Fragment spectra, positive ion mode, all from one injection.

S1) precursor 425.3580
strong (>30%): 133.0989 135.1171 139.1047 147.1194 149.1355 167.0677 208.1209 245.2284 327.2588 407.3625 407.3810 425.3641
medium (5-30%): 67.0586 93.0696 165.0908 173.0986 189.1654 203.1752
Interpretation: Low-mass fragments fit 135.1171 C10H15+, 93.0696 C7H9+. Retention time: 8.2 min.

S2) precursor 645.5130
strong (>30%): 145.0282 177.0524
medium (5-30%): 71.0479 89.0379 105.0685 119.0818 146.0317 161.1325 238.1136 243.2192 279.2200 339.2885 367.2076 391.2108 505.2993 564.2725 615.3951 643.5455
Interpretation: Low-mass fragments fit 161.1325 C12H17+, 119.0818 C4H11N2O2+. Retention time: 8.3 min.

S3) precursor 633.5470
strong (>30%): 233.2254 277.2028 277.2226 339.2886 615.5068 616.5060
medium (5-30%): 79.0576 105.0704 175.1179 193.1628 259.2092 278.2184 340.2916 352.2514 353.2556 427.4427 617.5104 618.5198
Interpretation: Best ion formula, uncertain: C40H73O5+. Retention time: 8.3 min.

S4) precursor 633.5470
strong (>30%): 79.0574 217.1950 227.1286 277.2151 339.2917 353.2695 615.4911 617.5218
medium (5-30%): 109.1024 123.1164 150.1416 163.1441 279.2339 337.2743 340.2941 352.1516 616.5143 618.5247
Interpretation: Best ion formula, uncertain: C40H73O5+. A better scan would help confirm this. Retention time: 8.3 min.

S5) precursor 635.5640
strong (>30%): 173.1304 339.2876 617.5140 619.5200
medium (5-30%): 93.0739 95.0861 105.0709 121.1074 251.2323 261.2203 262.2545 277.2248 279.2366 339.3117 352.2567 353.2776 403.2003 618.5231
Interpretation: Best ion formula, uncertain: C40H75O5+. Much of the strong signal is not assigned to this ion. Retention time: 8.3 min.

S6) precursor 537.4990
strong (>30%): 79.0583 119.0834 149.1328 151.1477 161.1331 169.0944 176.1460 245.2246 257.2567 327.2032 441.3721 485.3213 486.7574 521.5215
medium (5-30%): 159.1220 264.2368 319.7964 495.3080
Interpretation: Low-mass fragments fit 161.1331 C12H17+, 149.1328 C11H17+. Retention time: 8.3 min.

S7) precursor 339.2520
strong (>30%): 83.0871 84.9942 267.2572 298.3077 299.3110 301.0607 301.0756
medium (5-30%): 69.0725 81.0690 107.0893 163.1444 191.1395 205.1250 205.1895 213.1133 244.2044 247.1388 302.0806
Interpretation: Low-mass fragments fit 163.1444 C7H19N2O2+. Retention time: 8.3 min.

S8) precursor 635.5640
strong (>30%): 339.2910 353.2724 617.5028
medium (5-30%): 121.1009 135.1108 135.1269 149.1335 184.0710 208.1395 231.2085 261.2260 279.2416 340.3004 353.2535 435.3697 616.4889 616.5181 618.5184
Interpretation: Best ion formula, uncertain: C40H75O5+. Retention time: 8.3 min.

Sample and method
Organism: Lecanicillium psalliotae
MS platform: Xevo TQ MS
Study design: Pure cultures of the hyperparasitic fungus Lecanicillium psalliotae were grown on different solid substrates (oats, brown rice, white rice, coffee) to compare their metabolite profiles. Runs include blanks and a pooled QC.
Strain: H35
Medium: brown rice
Dataset: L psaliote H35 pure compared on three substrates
